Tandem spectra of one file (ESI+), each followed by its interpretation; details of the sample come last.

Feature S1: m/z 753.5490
313.275   100 [C19H37O3+]; 261.221   44 [C18H29O+]; 335.258   38 [C21H35O3+]; 711.371   20; 262.225   15; 314.284   13; 243.209   13; 121.097   11; 353.268   11 [C21H37O4+]; 499.445   10; 710.380   10; 574.481   9; 123.119   9; 203.144   9 [C14H19O+]; 573.490   9 [C37H65O4+]; 149.129   9; 317.250   8 [C21H33O2+]; 161.125   8; 319.234   8; 302.224   8; 195.107   8; 709.389   8
ID: Tentatively the lipid PA 40:4 (C43H77O8P, [M+H]+). RT = 16.0 min

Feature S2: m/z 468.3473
294.315   100 [C20H40N+]; 295.321   39; 312.327   14 [C20H42NO+]; 466.324   10; 392.290   5; 313.334   5; 448.327   5; 155.012   5; 95.089   5; 165.092   4 [C10H13O2+]; 196.063   4; 449.333   4; 285.106   4; 294.271   4; 220.021   4; 320.262   4; 273.190   4; 399.801   4; 265.213   4; 123.084   3; 97.103   3; 305.241   3
ID: Ion formula C23H51NO6P+; adduct and structure open. A better scan would help confirm this. RT = 8.8 min

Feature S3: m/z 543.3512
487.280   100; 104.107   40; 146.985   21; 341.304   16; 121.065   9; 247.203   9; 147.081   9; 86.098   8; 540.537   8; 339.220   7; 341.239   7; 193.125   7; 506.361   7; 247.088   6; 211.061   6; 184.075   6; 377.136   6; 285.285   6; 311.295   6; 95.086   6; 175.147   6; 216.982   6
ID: Best ion formula, uncertain: C25H47N6O7+. The call may need more than this one scan. Some main peaks are unassigned, so the spectrum may be mixed. RT = 8.6 min

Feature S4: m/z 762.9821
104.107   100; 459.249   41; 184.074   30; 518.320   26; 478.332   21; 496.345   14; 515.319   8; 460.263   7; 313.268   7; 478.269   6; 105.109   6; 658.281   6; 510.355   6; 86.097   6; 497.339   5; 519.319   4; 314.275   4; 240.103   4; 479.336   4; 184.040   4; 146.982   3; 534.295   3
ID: Small ions: 104.107 C5H14NO+, 86.097 C5H12N+. Possible markers: 104.107 (choline). RT = 7.1 min

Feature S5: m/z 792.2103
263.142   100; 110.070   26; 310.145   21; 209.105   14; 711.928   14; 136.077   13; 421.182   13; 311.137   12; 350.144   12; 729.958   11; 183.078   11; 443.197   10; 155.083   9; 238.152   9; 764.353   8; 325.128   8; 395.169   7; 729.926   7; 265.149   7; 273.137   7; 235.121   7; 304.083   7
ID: Small ions: 136.077 C8H10NO+. RT = 2.4 min

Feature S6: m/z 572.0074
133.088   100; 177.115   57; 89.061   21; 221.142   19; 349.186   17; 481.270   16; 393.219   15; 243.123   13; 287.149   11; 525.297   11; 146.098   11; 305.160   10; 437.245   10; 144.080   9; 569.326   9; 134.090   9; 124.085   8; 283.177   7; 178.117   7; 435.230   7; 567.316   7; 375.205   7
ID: Small ions: 144.080 C10H10N+. RT = 3.3 min

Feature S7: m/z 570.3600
184.074   100 [C5H15NO4P+]; 104.109   15; 125.000   12 [C2H6O4P+]; 475.217   11; 570.359   7 [C30H53NO7P+ (precursor)]; 185.074   6; 476.220   5; 552.349   4 [C30H51NO6P+]; 181.082   4; 161.061   4; 327.292   4; 540.005   4; 173.136   4; 199.028   4; 339.219   4; 553.351   3; 147.067   3; 457.203   3; 239.034   3; 314.908   3; 417.155   3; 308.113   3
ID: Likely the lipid LPC 22:5 (C30H52NO7P, [M+H]+). RT = 7.3 min

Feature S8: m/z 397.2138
272.128   100 [C16H18NO3+]; 115.959   26; 273.135   22; 126.091   18 [C7H12NO+]; 133.970   18; 212.106   14 [C14H14NO+]; 150.092   12 [C9H12NO+]; 198.097   10; 196.116   10; 212.078   10; 373.962   9; 298.983   9; 339.220   8; 311.949   7; 274.138   7; 213.104   7 [C13H13N2O+]; 331.969   6; 83.088   6; 257.041   6; 127.039   6 [C6H7O3+]; 290.004   6; 247.944   6
ID: Best ion formula, uncertain: C23H29N2O4+. RT = 2.0 min

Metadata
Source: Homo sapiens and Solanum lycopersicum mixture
Instrument: maXis
Extract: 70/30 methanol/water, SPE Oasis HLB
Material: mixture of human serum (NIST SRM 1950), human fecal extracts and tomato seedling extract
Serum percent: 20
Project: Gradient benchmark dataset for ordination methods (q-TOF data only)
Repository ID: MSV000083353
